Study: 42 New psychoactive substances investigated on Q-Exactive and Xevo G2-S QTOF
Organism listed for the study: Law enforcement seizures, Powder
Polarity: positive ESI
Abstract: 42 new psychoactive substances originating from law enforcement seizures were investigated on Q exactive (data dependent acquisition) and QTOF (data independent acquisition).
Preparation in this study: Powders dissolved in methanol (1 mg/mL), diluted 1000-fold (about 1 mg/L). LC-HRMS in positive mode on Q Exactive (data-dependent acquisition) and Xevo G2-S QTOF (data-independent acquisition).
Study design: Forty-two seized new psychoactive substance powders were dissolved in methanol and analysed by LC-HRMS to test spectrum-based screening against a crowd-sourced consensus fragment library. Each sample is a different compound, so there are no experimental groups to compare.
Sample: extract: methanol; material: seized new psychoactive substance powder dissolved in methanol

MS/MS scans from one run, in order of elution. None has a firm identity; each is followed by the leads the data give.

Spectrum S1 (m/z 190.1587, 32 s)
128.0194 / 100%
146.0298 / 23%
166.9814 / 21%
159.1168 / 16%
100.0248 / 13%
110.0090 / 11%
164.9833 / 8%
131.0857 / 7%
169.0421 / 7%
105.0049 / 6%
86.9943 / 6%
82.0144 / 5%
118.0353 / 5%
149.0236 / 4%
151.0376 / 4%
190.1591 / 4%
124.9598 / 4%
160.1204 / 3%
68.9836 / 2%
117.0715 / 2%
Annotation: Composition C13H20N+; not identified further. Some main peaks are unassigned, so the spectrum may be mixed.

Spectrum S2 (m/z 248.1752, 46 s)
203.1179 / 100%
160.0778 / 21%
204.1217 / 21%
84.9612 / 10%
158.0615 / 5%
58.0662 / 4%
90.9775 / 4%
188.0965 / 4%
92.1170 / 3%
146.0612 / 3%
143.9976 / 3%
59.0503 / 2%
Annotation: Mass differences fit C2H7N to 203.1179. Tentative formulas, best first: C14H22N3O+ (score 0.43, explains 50%). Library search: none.

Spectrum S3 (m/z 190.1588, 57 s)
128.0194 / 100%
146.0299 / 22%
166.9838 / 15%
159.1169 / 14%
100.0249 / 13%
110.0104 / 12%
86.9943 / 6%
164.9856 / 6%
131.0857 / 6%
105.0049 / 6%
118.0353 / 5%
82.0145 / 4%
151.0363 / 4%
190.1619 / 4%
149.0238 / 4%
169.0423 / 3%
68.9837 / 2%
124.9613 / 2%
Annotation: Composition C13H20N+; not identified further. Some main peaks are unassigned, so the spectrum may be mixed.

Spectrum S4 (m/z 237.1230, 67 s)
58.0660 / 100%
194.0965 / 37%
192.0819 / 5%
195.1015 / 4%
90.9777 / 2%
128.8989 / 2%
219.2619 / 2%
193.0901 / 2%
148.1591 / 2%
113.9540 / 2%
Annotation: Ion formula probably C12H17N2O3+. Another ion of the same compound would help confirm this.
Peak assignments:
- 58.0660: C3H8N+

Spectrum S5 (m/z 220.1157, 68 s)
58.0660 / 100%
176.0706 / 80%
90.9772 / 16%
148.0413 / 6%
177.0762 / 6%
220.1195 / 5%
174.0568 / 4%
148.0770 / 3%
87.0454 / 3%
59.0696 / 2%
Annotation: Likely formula C12H14N2O2 ([M+H]+, ion C12H15N2O2+). The selected precursor is its M+1 isotope peak.

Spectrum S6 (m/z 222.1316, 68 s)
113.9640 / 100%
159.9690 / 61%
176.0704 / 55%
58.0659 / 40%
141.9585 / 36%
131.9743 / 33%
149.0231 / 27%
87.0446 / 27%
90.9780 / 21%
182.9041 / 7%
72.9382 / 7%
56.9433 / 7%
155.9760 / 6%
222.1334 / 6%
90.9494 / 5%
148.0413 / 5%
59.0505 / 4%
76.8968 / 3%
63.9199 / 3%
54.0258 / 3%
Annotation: Composition C12H17N2O2+; not identified further. The selected precursor is its M+1 isotope peak.

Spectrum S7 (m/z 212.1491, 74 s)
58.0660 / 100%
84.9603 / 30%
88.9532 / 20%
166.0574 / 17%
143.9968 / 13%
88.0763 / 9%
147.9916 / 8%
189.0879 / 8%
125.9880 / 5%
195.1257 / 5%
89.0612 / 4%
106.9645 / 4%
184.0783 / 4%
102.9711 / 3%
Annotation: Ion formula probably C8H22NO5+.
Peak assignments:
- 89.0612: C4H9O2+
- 88.0763: C4H10NO+
- 58.0660: C3H8N+

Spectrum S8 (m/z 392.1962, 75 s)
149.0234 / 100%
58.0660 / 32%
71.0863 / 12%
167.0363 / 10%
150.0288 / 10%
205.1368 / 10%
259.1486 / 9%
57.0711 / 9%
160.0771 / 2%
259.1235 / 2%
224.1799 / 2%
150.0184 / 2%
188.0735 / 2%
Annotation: Low-mass fragments fit 71.0863 C5H11+, 58.0660 C3H8N+, 57.0711 C4H9+. No confident formula. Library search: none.

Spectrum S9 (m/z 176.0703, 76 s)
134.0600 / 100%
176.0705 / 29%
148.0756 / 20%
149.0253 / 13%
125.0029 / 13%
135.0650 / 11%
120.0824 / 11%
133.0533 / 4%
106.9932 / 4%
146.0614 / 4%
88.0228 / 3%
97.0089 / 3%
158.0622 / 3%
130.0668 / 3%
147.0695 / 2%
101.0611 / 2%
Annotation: [M+H]+ of C10H9NO2, probably 5-Hydroxyindoleacetaldehyde, O=CCc1c[nH]c2ccc(O)cc12. Likely class: Indoles and derivatives.
Ranked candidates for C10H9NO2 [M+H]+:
- 74% 5-Hydroxyindoleacetaldehyde, O=CCc1c[nH]c2ccc(O)cc12
- 26% not listed
Peak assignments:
- 176.0705: precursor
- 148.0756: C9H10NO+
- 134.0600: C8H8NO+
- 120.0824: C8H10N+

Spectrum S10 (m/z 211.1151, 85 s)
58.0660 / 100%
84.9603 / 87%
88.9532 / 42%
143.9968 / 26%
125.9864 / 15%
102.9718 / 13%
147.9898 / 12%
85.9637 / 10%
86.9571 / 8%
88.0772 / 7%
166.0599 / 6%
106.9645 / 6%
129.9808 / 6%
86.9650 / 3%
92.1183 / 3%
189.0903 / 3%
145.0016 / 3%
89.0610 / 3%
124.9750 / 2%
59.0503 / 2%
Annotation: No confident formula. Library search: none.

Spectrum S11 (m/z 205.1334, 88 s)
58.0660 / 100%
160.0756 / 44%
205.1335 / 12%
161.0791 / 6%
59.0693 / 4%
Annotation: [M+H]+ of C12H16N2O; a weak lead is Bufotenine, CN(C)CCc1c[nH]c2ccc(O)cc12 or something close to it.
Ranked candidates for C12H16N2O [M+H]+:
- 18% Bufotenine, CN(C)CCc1c[nH]c2ccc(O)cc12
- 4% 2-[2-(dimethylamino)ethyl]-1H-indol-4-ol, CN(C)CCc1cc2c(O)cccc2[nH]1
- 4% Psilocin, CN(C)CCc1c[nH]c2cccc(O)c12
- 74% not listed
Peak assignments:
- 205.1335: precursor
- 160.0756: C10H10NO+
- 58.0660: C3H8N+

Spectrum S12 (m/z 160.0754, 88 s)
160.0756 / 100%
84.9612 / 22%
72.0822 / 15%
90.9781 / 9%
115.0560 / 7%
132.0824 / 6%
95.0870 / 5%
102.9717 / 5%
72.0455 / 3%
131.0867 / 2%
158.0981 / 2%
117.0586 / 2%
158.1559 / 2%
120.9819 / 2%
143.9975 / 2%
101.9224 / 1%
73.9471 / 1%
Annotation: Ion formula probably C10H10NO+. Possibly formed in the source.

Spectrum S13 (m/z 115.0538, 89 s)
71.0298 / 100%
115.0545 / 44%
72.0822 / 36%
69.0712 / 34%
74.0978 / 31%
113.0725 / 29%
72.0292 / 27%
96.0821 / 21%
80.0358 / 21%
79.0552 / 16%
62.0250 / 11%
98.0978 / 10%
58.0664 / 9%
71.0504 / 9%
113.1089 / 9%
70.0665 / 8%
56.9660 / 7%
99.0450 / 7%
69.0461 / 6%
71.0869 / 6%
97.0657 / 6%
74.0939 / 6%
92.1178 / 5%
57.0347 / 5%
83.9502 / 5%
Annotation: Low-mass fragments fit 79.0552 C6H7+. No confident formula. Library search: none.

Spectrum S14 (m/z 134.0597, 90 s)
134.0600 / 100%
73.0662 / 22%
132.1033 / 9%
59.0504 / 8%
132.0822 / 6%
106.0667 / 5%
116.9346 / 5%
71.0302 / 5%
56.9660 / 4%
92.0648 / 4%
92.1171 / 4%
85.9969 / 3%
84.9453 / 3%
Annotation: Ion formula probably C8H8NO+.

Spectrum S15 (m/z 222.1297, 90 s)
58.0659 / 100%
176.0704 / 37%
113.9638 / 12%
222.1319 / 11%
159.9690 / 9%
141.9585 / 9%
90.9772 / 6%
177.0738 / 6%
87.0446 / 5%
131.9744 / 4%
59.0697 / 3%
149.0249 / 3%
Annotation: Likely formula C12H16N2O2 ([M+H]+, ion C12H17N2O2+). The selected precursor is its M+1 isotope peak.

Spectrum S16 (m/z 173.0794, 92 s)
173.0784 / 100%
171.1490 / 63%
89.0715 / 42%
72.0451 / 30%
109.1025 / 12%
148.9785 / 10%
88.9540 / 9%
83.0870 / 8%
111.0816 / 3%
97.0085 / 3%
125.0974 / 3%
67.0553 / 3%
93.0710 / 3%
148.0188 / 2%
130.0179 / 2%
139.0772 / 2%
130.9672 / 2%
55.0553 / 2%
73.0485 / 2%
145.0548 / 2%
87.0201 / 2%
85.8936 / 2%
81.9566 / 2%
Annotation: No confident formula. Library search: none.

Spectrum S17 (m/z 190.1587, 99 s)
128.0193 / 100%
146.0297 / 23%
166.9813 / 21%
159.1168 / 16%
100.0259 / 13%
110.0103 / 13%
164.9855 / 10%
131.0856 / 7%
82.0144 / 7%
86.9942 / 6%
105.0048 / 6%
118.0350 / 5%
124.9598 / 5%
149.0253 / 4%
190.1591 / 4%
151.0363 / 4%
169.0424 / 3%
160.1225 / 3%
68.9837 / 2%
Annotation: Composition C13H20N+; not identified further. Some main peaks are unassigned, so the spectrum may be mixed.

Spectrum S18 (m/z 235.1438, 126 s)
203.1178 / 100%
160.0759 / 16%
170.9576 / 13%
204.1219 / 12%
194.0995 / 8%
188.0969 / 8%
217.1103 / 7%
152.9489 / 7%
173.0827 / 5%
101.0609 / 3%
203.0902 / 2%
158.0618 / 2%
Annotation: Ion formula probably C13H19N2O2+.
Peak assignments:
- 203.1178: C12H15N2O+
- 160.0759: C10H10NO+

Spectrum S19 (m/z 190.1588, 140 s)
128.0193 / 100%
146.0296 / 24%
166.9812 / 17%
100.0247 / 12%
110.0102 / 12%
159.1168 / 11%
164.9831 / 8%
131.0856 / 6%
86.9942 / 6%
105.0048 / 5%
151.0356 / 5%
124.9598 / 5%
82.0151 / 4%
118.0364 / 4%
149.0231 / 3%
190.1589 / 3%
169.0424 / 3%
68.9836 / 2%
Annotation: Composition C13H20N+; not identified further. Some main peaks are unassigned, so the spectrum may be mixed.
